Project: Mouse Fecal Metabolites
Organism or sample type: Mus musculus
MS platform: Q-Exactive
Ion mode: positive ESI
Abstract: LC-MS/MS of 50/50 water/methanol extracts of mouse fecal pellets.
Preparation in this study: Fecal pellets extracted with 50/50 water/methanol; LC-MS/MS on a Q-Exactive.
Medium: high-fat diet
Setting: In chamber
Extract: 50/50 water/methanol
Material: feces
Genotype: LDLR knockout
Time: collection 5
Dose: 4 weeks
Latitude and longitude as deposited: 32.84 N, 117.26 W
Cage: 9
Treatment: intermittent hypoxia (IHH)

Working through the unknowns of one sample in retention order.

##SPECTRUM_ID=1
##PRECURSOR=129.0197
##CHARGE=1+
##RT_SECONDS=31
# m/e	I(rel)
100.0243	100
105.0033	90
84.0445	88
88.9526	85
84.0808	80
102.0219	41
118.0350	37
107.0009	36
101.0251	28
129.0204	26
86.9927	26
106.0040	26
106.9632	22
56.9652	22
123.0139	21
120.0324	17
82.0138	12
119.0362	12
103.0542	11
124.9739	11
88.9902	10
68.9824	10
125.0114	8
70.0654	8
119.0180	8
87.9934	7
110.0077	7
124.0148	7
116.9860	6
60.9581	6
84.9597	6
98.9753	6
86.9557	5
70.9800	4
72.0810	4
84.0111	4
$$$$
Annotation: Not annotated.

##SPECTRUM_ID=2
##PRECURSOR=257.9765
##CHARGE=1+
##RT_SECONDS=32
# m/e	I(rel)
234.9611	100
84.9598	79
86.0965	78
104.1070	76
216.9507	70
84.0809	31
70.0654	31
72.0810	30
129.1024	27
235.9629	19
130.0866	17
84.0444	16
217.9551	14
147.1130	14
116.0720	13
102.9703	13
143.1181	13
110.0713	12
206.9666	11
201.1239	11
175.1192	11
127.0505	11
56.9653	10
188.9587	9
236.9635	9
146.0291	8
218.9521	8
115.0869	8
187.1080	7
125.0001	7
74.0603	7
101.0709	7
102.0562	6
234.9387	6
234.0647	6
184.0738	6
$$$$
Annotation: Unknown.

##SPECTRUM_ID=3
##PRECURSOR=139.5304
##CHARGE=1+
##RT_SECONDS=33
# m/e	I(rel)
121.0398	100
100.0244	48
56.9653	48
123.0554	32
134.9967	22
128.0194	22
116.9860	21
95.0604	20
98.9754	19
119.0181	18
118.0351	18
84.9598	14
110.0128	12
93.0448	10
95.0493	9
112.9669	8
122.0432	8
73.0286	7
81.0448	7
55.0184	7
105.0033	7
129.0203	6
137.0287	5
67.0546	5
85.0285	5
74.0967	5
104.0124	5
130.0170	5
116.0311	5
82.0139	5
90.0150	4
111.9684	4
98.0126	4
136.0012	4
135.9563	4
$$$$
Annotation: Unknown.

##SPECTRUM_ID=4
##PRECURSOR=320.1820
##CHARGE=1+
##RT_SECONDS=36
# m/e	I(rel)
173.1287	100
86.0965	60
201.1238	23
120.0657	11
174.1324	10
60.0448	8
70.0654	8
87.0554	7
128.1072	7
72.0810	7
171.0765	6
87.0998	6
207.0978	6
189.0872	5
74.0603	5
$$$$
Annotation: Likely formula C13H25N3O6 ([M+H]+, ion C13H26N3O6+). Likely class: Polypeptides. Estimated probability 0.96.
Ranked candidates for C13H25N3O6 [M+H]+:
Ser-Ile-Thr, CCC(C)C(NC(=O)C(N)CO)C(=O)NC(C(=O)O)C(C)O 0.30
Ser-Leu-Thr, CC(C)CC(NC(=O)C(N)CO)C(=O)NC(C(=O)O)C(C)O 0.07
none of these 0.63
Assigned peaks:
207.0978 C7H15N2O5+
201.1238 C9H17N2O3+
189.0872 C7H13N2O4+
173.1287 C8H17N2O2+
171.0765 C7H11N2O3+
128.1072 C7H14NO+
120.0657 C4H10NO3+
87.0554 C3H7N2O+
86.0965 C5H12N+
74.0603 C3H8NO+
72.0810 C4H10N+
70.0654 C4H8N+
60.0448 C2H6NO+

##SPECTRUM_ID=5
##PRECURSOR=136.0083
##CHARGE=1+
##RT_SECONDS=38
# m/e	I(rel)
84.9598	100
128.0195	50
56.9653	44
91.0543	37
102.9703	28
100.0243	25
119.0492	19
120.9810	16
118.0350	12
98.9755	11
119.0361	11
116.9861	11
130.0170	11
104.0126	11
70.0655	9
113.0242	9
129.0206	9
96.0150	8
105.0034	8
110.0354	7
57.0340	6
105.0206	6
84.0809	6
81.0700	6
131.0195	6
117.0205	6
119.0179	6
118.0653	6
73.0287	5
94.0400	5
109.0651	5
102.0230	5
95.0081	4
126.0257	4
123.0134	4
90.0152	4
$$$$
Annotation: Low-mass fragments fit 73.0287 C3H5O2+, 57.0340 C3H5O+.

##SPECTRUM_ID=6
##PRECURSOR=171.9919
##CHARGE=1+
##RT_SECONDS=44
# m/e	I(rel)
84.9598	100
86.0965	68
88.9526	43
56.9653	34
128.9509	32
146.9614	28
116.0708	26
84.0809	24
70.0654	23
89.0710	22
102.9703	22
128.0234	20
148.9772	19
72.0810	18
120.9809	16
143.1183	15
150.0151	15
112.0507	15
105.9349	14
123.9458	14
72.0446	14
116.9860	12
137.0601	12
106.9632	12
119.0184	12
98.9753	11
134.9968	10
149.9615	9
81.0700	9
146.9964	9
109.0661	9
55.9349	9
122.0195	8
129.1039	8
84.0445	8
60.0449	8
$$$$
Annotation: Not annotated.

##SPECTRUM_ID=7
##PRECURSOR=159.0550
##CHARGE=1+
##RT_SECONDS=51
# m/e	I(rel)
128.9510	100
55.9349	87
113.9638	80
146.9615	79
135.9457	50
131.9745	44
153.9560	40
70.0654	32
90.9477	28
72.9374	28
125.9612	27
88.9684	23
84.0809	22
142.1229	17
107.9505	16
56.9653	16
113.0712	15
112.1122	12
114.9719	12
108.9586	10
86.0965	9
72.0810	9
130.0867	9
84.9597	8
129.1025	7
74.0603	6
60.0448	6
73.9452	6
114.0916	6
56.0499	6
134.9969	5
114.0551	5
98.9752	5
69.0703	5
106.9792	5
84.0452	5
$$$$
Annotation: Low-mass fragments fit 84.0809 C5H10N+, 56.0499 C3H6N+. Commonly read as 84.0809 (lysine or pipecolate immonium), though other structures fit.

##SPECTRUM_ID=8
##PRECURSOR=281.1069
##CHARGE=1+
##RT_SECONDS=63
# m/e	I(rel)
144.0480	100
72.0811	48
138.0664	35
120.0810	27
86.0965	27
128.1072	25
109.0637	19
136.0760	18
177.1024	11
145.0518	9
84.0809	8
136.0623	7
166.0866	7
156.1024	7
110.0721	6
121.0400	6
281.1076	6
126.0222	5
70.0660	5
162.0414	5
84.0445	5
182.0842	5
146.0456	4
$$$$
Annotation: Low-mass fragments fit 120.0810 C8H10N+, 86.0965 C5H12N+, 84.0809 C5H10N+, 72.0811 C4H10N+, 70.0660 C4H8N+. Commonly read as 120.0810 (phenylalanine immonium), 86.0965 (leucine or isoleucine immonium), though other structures fit. Ranked ion formulas (unconfirmed): C12H17N4O2S+, score 0.49.

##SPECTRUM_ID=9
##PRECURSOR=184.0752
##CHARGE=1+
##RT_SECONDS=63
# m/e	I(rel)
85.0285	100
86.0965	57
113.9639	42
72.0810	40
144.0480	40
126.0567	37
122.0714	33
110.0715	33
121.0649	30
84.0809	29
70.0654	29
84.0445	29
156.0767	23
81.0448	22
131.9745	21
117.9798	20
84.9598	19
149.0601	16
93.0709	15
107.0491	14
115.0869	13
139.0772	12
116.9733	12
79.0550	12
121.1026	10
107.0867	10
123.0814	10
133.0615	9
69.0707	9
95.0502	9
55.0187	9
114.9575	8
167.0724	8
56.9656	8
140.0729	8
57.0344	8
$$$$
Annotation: Low-mass fragments fit 123.0814 C8H11O+, 107.0867 C8H11+, 95.0502 C6H7O+, 93.0709 C7H9+, 86.0965 C5H12N+, 84.0445 C4H6NO+, 79.0550 C6H7+, 72.0810 C4H10N+, 70.0654 C4H8N+, 69.0707 C5H9+, 57.0344 C3H5O+, 55.0187 C3H3O+. Commonly read as 86.0965 (leucine or isoleucine immonium), 84.0445 (glutamate or glutamine fragment), 70.0654 (proline immonium), though other structures fit.

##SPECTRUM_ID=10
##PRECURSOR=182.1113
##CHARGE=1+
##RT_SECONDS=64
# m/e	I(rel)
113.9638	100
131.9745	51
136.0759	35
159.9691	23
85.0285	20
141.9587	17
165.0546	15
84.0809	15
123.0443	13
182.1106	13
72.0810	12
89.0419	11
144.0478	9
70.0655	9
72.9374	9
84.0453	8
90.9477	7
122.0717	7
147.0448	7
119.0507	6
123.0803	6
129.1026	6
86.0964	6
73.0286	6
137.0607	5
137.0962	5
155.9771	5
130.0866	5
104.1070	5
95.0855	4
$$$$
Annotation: No confident match or formula.

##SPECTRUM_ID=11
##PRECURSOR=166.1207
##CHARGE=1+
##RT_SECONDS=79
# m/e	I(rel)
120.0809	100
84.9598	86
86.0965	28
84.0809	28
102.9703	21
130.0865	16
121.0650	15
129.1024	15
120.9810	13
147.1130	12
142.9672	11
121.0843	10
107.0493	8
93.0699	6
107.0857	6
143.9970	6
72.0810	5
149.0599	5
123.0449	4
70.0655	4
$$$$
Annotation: Low-mass fragments fit 120.0809 C8H10N+, 86.0965 C5H12N+, 84.0809 C5H10N+. Commonly read as 120.0809 (phenylalanine immonium), 86.0965 (leucine or isoleucine immonium), 84.0809 (lysine or pipecolate immonium), though other structures fit.

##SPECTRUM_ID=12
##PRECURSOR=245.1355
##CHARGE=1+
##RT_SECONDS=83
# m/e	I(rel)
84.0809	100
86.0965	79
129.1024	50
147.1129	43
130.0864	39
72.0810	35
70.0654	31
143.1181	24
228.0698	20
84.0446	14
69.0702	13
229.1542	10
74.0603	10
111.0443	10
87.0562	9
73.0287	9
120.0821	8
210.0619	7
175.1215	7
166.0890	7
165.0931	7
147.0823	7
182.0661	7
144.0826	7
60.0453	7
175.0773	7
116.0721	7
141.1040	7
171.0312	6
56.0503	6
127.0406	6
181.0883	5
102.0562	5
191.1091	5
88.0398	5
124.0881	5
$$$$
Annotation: Low-mass fragments fit 86.0965 C5H12N+, 84.0809 C5H10N+, 84.0446 C4H6NO+, 69.0702 C5H9+. Commonly read as 86.0965 (leucine or isoleucine immonium), 84.0809 (lysine or pipecolate immonium), though other structures fit.

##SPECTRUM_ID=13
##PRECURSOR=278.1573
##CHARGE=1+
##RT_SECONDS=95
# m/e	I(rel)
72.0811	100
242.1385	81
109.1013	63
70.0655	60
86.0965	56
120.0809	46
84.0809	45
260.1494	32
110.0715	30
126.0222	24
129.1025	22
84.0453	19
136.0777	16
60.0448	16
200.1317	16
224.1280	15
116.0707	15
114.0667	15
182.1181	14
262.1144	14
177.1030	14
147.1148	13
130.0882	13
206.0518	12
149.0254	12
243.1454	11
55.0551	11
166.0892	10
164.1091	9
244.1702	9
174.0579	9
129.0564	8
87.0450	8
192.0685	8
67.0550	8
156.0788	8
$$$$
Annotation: Low-mass fragments fit 120.0809 C8H10N+, 109.1013 C8H13+, 86.0965 C5H12N+, 84.0809 C5H10N+, 84.0453 C4H6NO+, 72.0811 C4H10N+, 70.0655 C4H8N+, 67.0550 C5H7+, 60.0448 C2H6NO+, 55.0551 C4H7+. Commonly read as 120.0809 (phenylalanine immonium), 86.0965 (leucine or isoleucine immonium), 84.0809 (lysine or pipecolate immonium), though other structures fit.

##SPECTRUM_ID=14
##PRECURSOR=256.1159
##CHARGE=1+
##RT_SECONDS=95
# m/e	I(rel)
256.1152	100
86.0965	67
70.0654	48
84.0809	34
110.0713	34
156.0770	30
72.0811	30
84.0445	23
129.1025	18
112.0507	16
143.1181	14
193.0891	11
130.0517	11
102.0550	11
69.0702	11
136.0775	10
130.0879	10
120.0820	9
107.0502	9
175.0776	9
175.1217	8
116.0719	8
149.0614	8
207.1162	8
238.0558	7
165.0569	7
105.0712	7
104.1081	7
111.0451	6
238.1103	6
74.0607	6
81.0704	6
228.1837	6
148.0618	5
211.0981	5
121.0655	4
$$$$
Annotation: [M+Na]+ of C10H19NO5; best candidate, uncertain: Hopantenic acid, CC(C)(CO)C(O)C(=O)NCCCC(=O)O. Estimated probability 0.63.
Ranked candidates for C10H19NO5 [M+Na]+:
Hopantenic acid, CC(C)(CO)C(O)C(=O)NCCCC(=O)O 0.63
none of these 0.37
Assigned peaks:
256.1152 C10H19NNaO5+ (precursor)
121.0655 C8H9O+
120.0820 C8H10N+
111.0451 C6H7O2+
107.0502 C7H7O+
104.1081 C5H14NO+
102.0550 C4H8NO2+
86.0965 C5H12N+
84.0809 C5H10N+
84.0445 C4H6NO+
81.0704 C6H9+
74.0607 C3H8NO+
72.0811 C4H10N+
70.0654 C4H8N+
69.0702 C5H9+

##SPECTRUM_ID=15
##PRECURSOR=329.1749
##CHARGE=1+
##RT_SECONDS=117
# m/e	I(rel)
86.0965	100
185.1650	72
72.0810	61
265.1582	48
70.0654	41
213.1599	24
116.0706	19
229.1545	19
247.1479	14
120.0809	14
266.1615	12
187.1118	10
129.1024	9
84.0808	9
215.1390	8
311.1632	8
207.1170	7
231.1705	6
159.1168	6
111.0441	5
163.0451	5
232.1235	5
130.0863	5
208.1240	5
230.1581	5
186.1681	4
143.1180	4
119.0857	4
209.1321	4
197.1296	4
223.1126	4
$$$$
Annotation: Mass differences fit CH2O2 + H2O to 265.1582. Low-mass fragments fit 159.1168 C12H15+, 120.0809 C8H10N+, 116.0706 C5H10NO2+, 86.0965 C5H12N+, 84.0808 C5H10N+, 72.0810 C4H10N+, 70.0654 C4H8N+. Commonly read as 86.0965 (leucine or isoleucine immonium), 70.0654 (proline immonium), though other structures fit.
